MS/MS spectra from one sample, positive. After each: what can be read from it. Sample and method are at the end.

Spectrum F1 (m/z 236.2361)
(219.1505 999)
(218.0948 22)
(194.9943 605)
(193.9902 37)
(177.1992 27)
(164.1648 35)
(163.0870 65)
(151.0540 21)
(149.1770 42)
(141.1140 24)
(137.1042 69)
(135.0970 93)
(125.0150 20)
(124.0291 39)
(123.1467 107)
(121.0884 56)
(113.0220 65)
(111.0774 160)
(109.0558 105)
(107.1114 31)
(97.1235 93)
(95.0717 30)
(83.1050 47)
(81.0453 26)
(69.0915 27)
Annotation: Tentative composition C16H30N+. A better scan would help confirm this. Much of the strong signal is not assigned to this ion. RT = 1195 s

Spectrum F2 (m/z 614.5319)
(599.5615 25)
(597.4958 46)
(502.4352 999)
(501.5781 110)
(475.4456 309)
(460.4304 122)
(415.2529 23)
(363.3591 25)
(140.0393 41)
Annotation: Tentative composition C36H72NO6+. A better scan would help confirm this. (p = 0.70). RT = 1181 s

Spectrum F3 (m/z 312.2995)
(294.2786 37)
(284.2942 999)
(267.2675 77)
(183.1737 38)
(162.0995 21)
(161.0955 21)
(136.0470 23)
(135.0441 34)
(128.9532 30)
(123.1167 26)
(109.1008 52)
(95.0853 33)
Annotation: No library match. Formula candidates: C18H38N3O+ (68% of fragment height). By mass alone: 109.1008 C8H13+. RT = 1210 s

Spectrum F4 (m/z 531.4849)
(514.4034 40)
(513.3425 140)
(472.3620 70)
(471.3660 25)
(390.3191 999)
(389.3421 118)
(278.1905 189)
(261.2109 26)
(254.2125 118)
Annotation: Tentative composition C34H63N2O2+. Another ion of the same compound would help confirm this. Much of the strong signal is not assigned to this ion. RT = 1195 s

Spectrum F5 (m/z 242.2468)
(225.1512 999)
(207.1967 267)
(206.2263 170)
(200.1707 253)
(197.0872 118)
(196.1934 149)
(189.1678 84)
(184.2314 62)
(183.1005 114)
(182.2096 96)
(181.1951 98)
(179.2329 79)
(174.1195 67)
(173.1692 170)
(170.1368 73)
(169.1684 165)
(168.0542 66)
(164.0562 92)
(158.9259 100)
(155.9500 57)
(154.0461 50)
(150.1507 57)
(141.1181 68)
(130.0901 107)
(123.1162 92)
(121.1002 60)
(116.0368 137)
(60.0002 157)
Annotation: Tentative composition C15H32NO+. A better scan would help confirm this. Much of the strong signal is not assigned to this ion. RT = 1194 s

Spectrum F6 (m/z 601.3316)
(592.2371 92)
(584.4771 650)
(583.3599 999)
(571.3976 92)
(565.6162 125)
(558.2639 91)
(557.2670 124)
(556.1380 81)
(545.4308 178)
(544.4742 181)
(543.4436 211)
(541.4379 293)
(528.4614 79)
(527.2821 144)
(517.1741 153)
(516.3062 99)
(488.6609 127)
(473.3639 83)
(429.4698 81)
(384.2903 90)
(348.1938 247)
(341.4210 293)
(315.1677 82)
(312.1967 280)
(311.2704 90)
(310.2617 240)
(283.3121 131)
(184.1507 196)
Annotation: Tentative composition C27H54O12P+. A better scan would help confirm this. Much of the strong signal is not assigned to this ion. RT = 1197 s

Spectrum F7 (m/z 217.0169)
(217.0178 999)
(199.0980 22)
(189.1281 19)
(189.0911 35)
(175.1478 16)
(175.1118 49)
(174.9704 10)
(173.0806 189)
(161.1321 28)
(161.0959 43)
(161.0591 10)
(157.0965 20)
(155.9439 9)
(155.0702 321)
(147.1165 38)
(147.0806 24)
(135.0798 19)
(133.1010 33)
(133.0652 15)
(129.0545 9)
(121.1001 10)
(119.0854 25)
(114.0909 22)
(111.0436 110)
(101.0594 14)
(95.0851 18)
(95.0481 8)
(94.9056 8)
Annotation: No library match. No formula scored well. RT = 1186 s

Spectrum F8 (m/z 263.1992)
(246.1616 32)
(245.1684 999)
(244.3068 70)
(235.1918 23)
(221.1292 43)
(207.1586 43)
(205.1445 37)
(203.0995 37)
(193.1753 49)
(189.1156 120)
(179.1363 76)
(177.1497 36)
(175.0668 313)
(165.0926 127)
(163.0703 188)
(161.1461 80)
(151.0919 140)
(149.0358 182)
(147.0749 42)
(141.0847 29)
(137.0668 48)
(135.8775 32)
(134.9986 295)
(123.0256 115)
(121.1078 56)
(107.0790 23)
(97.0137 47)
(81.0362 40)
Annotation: The ion is C17H27O2+. A better scan would help confirm this. Much of the strong signal is not assigned to this ion. RT = 1204 s

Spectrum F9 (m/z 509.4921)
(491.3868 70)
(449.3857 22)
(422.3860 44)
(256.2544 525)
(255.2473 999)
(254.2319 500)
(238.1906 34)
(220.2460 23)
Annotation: Tentative composition C32H63N2O2+. The selected precursor is its M+2 isotope peak. RT = 1185 s

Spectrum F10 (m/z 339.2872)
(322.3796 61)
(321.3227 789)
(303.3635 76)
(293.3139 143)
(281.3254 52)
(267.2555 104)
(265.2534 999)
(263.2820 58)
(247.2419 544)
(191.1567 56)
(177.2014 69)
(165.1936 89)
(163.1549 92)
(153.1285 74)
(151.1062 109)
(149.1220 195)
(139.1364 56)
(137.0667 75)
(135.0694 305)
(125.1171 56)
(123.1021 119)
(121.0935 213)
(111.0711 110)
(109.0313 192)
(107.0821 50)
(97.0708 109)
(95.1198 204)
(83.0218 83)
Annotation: The ion is C21H39O3+. Much of the strong signal is not assigned to this ion. RT = 1189 s

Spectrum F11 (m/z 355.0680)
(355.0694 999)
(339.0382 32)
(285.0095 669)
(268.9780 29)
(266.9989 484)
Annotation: Likely siloxane background ion. (p = 0.95). RT = 1227 s

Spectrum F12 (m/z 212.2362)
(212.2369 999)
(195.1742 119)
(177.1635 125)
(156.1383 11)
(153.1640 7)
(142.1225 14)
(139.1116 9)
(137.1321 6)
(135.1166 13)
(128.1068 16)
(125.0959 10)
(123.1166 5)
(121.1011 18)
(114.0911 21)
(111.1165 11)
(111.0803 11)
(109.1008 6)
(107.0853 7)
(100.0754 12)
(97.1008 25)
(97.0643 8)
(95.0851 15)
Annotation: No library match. No formula scored well. By mass alone: 153.1640 C11H21+, 111.1165 C8H15+, 97.1008 C7H13+. RT = 1205 s

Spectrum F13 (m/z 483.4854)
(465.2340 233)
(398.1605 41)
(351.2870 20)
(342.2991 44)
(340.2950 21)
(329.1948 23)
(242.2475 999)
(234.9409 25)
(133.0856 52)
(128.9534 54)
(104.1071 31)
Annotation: Possibly a dimer of the ion at 242.2475. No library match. Formula candidates: C30H63N2O2+ (28% of fragment height). By mass alone: 133.0856 C6H13O3+. RT = 1219 s

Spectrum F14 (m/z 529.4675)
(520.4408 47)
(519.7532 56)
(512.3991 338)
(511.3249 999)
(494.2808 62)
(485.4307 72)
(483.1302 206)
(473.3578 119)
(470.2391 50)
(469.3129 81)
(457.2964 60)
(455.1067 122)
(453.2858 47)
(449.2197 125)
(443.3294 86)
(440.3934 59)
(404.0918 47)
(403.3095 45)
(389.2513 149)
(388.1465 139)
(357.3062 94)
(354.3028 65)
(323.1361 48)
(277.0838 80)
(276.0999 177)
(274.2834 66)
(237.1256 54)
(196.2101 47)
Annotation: Tentative composition C32H62N2NaO2+. Another ion of the same compound would help confirm this. Much of the strong signal is not assigned to this ion. RT = 1183 s

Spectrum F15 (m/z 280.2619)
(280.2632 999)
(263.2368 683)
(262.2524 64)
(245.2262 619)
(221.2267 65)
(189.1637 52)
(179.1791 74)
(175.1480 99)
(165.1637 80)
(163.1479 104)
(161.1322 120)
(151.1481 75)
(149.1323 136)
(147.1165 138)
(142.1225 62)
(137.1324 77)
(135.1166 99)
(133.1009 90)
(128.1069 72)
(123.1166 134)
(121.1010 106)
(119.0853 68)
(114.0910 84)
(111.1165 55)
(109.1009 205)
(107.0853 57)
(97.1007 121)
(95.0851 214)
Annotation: Likely formula C18H33NO ([M+H]+, ion C18H34NO+). (p = 0.87). RT = 1202 s

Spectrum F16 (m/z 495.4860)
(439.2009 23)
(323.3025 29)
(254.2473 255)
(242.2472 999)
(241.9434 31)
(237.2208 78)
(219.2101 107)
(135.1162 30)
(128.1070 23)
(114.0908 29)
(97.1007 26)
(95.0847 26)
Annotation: Tentative composition C31H63N2O2+. (p = 0.80). RT = 1206 s.
Candidates for C31H62N2O2 [M+H]+, with the chance of each: N-[(pentadecanoylamino)methyl]pentadecanamide, CCCCCCCCCCCCCCC(=O)NCNC(=O)CCCCCCCCCCCCCC: 24% | none of these: 76%

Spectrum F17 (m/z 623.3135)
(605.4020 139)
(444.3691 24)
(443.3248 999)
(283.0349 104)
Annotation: Tentatively the lipid LPI 18:0 (C27H53O12P, [M+Na]+). A better scan would help confirm this. (p = 0.69). RT = 1192 s

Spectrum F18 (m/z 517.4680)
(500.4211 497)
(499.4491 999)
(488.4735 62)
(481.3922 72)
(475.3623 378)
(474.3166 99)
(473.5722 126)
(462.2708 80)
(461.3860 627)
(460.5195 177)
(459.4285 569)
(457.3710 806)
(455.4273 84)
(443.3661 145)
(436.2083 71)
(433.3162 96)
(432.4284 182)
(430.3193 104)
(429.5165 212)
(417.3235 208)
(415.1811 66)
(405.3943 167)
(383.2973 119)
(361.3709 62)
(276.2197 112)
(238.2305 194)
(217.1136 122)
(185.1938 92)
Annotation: Tentative composition C31H62N2NaO2+. Another ion of the same compound would help confirm this. Much of the strong signal is not assigned to this ion. RT = 1219 s

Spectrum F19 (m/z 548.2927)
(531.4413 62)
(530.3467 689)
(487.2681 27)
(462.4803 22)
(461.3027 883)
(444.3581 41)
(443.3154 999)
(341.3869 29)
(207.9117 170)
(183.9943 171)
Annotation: The ion is C24H48NNaO9P+. A better scan would help confirm this. RT = 1214 s

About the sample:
Organism or sample type: Homo sapiens
MS platform: LTQ Orbitrap Velos
Treatment: mock infection
Material: Calu-3 2B4 cells
Method: lipidomics, positive mode
Time: 24 hours
Project: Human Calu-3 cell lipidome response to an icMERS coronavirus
